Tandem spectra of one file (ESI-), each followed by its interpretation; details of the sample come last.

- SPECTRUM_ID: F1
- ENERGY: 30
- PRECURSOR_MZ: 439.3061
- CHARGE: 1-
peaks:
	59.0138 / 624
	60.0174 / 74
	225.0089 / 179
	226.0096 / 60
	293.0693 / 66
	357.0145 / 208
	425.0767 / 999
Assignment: Tentative composition C25H43O6-. This scan alone may not settle the call. Much of the strong signal is not assigned to this ion. Elutes at 3.9 min.

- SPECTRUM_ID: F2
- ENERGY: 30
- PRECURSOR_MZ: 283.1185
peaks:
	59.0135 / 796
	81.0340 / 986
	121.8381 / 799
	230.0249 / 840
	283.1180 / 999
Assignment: Tentative composition C14H19O6-. Estimated probability 0.85. The spectrum may be mixed. Elutes at 3.9 min.
Peak assignments: 283.1180: C14H19O6- precursor | 81.0340: C5H5O- | 59.0135: C2H3O2-

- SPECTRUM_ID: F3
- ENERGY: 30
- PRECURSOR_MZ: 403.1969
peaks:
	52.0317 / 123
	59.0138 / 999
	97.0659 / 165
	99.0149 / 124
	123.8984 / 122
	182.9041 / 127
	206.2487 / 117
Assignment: Composition C19H31O9-; not identified further. This scan alone may not settle the call. Estimated probability 0.98. Elutes at 3.9 min.
Peak assignments: 97.0659: C6H9O- | 59.0138: C2H3O2-

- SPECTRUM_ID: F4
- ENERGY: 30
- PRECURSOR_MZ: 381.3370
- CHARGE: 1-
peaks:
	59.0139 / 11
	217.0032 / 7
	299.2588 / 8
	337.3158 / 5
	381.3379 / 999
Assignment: Ion C24H45O3-, likely [M-H]- of C24H46O3; structure open. Estimated probability 0.79. Elutes at 3.9 min.
Peak assignments: 381.3379: C24H45O3- precursor | 299.2588: C18H35O3- (loss of C6H10) | 59.0139: C2H3O2-

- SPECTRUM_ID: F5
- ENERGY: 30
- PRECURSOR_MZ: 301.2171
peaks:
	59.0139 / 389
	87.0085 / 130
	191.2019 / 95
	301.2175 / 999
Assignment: Ion C20H29O2-, likely [M-H]- of C20H30O2; structure open. This scan alone may not settle the call. Estimated probability 0.73. The spectrum may be mixed. Elutes at 3.9 min.
Peak assignments: 301.2175: C20H29O2- precursor | 59.0139: C2H3O2-

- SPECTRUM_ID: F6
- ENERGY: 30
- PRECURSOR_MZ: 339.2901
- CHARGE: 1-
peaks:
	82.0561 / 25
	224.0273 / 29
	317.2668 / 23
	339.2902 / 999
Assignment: Tentative composition C21H39O3-. Elutes at 3.9 min.

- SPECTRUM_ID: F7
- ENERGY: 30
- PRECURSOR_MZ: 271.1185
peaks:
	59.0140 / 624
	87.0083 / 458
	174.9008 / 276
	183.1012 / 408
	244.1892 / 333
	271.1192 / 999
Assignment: Composition C13H19O6-; not identified further. This scan alone may not settle the call. Estimated probability 0.93. Elutes at 3.9 min.
Peak assignments: 271.1192: C13H19O6- precursor | 87.0083: C3H3O3- (loss of C10H16O3) | 59.0140: C2H3O2-

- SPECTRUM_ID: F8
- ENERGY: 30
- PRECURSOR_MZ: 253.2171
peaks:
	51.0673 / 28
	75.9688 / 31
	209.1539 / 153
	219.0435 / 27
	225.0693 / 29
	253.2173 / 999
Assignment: Ion C16H29O2-, likely [M-H]- of C16H30O2; structure open. Estimated probability 0.76. Elutes at 3.9 min.
Peak assignments: 253.2173: C16H29O2- precursor | 209.1539: C13H21O2- (loss of C3H8)

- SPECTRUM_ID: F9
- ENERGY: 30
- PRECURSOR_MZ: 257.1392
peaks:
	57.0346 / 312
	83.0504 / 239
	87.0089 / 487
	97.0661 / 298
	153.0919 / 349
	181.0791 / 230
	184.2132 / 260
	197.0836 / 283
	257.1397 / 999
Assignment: Tentative composition C13H21O5-. Estimated probability 0.63. The spectrum may be mixed. Elutes at 3.9 min.
Peak assignments: 257.1397: C13H21O5- precursor | 153.0919: C9H13O2- (loss of C4H8O3) | 97.0661: C6H9O- (loss of C7H12O4) | 87.0089: C3H3O3- (loss of C10H18O2) | 83.0504: C5H7O- (loss of C8H14O4) | 57.0346: C3H5O-
Possible structures for C13H22O5 [M-H]- (probability): 3,7-dihydroxy-4,8-dimethyl-5-oxoundec-10-enoic acid, C=CCC(C)C(O)CC(=O)C(C)C(O)CC(=O)O, p=0.16 | 7-methyl-4-oxo-6-propan-2-yloxycarbonyloctanoic acid, CC(C)OC(=O)C(CC(=O)CCC(=O)O)C(C)C, p=0.05 | other, p=0.79

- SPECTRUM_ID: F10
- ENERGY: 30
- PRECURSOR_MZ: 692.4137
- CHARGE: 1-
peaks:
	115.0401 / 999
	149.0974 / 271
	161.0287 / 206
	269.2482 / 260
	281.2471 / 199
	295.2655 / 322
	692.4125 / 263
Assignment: Unknown. Elutes at 3.9 min.

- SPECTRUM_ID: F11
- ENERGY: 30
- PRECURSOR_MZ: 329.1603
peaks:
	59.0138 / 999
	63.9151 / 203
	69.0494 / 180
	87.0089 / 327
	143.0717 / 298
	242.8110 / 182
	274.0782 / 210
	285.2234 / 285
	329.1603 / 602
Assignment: Tentative composition C16H25O7-. This scan alone may not settle the call. Estimated probability 0.83. The spectrum may be mixed. Elutes at 3.9 min.
Peak assignments: 329.1603: C16H25O7- precursor | 143.0717: C7H11O3- (loss of C9H14O4) | 87.0089: C3H3O3- | 59.0138: C2H3O2-

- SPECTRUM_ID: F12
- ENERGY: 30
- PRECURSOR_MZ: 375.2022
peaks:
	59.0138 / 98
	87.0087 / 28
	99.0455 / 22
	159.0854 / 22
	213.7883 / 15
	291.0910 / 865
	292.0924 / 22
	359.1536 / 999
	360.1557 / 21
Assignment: Composition C18H31O8-; not identified further. This scan alone may not settle the call. Much of the strong signal is not assigned to this ion. The spectrum may be mixed. Elutes at 3.9 min.

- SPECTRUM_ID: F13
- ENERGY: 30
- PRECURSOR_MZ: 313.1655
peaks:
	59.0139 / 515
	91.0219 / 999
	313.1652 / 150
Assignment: Tentative composition C16H25O6-. This scan alone may not settle the call. The spectrum may be mixed. Elutes at 3.9 min.

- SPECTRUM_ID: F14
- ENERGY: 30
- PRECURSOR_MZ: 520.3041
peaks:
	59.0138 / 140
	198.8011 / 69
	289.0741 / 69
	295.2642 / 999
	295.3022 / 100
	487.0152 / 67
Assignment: Tentative composition C25H47NO8P-. This ion alone may not settle the call. Estimated probability 0.78. Elutes at 3.9 min.
Peak assignments: 295.2642: C19H35O2- | 59.0138: C2H3O2-

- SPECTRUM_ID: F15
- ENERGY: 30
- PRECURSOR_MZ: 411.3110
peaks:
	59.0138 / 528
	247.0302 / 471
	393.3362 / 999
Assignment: Tentative composition C24H43O5-. This ion alone may not settle the call. The spectrum may be mixed. Elutes at 4.0 min.

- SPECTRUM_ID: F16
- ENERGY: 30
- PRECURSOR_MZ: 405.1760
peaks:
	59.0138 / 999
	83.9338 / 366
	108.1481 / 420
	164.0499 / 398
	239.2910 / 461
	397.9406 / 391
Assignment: Composition C18H29O10-; not identified further. This scan alone may not settle the call. Much of the strong signal is not assigned to this ion. Elutes at 4.0 min.

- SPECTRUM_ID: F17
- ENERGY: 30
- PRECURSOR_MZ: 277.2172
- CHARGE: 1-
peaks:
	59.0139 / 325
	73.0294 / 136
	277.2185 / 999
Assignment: Ion C18H29O2-, likely [M-H]- of C18H30O2; structure open. Likely class: Fatty Acyls. This scan alone may not settle the call. Estimated probability 0.92. Elutes at 4.0 min.
Peak assignments: 277.2185: C18H29O2- precursor | 73.0294: C3H5O2- | 59.0139: C2H3O2-

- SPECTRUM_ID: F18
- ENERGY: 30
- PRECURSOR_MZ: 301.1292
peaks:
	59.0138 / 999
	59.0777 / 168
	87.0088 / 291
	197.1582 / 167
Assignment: Composition C14H21O7-; not identified further. This scan alone may not settle the call. Estimated probability 0.96. The spectrum may be mixed. Elutes at 4.0 min.
Peak assignments: 87.0088: C3H3O3- | 59.0138: C2H3O2-

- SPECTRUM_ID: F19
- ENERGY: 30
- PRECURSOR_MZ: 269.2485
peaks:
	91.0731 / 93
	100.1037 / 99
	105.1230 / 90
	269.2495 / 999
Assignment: Composition C17H33O2-; not identified further. This scan alone may not settle the call. The spectrum may be mixed. Elutes at 4.0 min.

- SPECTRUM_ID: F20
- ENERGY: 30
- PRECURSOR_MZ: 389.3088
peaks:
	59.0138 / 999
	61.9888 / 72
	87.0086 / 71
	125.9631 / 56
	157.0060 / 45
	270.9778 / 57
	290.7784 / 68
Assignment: Tentative composition C21H42NO5-. What was isolated is the M+1 isotope of that ion. Estimated probability 0.54. The spectrum may be mixed. Elutes at 4.0 min.

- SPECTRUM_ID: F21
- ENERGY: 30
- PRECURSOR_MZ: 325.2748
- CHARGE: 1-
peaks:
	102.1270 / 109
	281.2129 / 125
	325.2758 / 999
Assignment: Composition C20H37O3-; not identified further. This scan alone may not settle the call. Estimated probability 0.94. The spectrum may be mixed. Elutes at 4.0 min.
Peak assignments: 325.2758: C20H37O3- precursor | 281.2129: C17H29O3- (loss of C3H8)

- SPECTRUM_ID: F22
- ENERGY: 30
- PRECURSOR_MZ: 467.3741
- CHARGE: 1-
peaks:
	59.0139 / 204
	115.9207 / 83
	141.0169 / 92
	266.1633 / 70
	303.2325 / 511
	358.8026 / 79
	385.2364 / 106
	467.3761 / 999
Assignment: No confident match or formula. The spectrum may be mixed. Elutes at 4.0 min.

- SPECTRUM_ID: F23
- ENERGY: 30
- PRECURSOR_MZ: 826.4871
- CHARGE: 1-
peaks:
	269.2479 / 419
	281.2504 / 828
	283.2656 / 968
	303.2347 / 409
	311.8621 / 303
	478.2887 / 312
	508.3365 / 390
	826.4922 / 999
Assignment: Tentative composition C43H73NO12P-. Elutes at 4.0 min.

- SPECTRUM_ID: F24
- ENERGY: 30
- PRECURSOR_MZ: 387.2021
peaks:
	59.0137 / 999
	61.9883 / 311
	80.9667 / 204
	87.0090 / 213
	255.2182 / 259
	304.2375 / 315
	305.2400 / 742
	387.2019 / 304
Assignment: Unassigned. The spectrum may be mixed. Elutes at 4.0 min.

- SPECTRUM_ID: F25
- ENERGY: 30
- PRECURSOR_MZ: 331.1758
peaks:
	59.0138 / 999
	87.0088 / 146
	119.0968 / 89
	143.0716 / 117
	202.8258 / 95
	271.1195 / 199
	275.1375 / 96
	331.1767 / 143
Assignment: Composition C16H27O7-; not identified further. This scan alone may not settle the call. Estimated probability 0.96. The spectrum may be mixed. Elutes at 4.0 min.
Peak assignments: 331.1767: C16H27O7- precursor | 271.1195: C13H19O6- (loss of C3H8O) | 143.0716: C7H11O3- (loss of C9H16O4) | 87.0088: C3H3O3- | 59.0138: C2H3O2-

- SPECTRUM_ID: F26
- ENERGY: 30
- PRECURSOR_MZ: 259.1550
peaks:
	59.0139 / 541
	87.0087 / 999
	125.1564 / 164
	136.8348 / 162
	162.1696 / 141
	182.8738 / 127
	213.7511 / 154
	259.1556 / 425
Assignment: Tentative composition C13H23O5-. Estimated probability 0.59. The spectrum may be mixed. Elutes at 4.0 min.
Peak assignments: 259.1556: C13H23O5- precursor | 87.0087: C3H3O3- (loss of C10H20O2) | 59.0139: C2H3O2-

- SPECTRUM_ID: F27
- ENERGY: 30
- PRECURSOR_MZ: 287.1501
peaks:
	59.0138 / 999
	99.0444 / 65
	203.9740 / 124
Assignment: Tentative composition C14H23O6-. Estimated probability 0.62. The spectrum may be mixed. Elutes at 4.0 min.
Peak assignments: 99.0444: C5H7O2- (loss of C9H16O4) | 59.0138: C2H3O2-

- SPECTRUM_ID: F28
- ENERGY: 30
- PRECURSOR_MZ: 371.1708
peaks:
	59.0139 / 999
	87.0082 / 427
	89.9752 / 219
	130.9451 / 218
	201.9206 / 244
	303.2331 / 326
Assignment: Tentative composition C18H27O8-. Estimated probability 0.65. The spectrum may be mixed. Elutes at 4.0 min.
Peak assignments: 87.0082: C3H3O3- | 59.0139: C2H3O2-

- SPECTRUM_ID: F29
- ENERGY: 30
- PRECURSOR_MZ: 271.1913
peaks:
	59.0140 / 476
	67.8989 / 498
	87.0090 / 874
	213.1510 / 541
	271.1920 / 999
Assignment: Tentative composition C15H27O4-. Estimated probability 0.56. The spectrum may be mixed. Elutes at 4.0 min.
Peak assignments: 271.1920: C15H27O4- precursor | 87.0090: C3H3O3- (loss of C12H24O) | 59.0140: C2H3O2-

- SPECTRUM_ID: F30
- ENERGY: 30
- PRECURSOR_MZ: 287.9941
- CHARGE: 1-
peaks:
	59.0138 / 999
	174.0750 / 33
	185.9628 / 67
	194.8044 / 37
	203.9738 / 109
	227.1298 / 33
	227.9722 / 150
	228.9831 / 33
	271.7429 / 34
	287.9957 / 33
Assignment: Neutral losses: C2H4O2 to 227.9722. Formula candidates: C8H8N3O5P2- (55% of fragment height). Elutes at 4.0 min.

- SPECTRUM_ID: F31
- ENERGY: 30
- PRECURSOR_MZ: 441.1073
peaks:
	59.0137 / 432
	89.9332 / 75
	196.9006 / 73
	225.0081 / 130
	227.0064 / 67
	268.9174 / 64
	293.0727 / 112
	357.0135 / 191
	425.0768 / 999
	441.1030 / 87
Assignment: No confident match or formula. The spectrum may be mixed. Elutes at 4.0 min.

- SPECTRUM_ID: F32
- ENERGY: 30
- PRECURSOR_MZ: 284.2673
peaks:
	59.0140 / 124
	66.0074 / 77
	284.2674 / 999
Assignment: Ion C18H35O2-, likely [M-H]- of C18H36O2; structure open. What was isolated is the M+1 isotope of that ion. Estimated probability 0.74. Elutes at 4.0 min.

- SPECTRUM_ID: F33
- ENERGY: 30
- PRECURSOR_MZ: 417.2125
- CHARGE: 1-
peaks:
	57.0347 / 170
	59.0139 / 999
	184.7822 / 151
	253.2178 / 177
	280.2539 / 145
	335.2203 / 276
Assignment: Tentative composition C20H33O9-. This scan alone may not settle the call. Estimated probability 0.88. Elutes at 4.0 min.
Peak assignments: 253.2178: C16H29O2- (loss of C4H4O7) | 59.0139: C2H3O2- | 57.0347: C3H5O-

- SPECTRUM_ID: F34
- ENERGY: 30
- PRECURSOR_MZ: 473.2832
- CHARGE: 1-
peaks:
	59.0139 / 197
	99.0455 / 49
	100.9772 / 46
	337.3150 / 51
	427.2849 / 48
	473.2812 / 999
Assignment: No confident match or formula. Elutes at 4.0 min.

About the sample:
Species: Caenorhabditis elegans
MS platform: Thermo Orbitrap ID-X Tribrid
Run details: method: negative mode lipidomics, C18; material: whole worms (day 1 adults); medium: NGM plates with OP50, 51 mM NaCl; time: day 1 adult; genotype: wild type; sample source: C.Elegans tissue
Dataset: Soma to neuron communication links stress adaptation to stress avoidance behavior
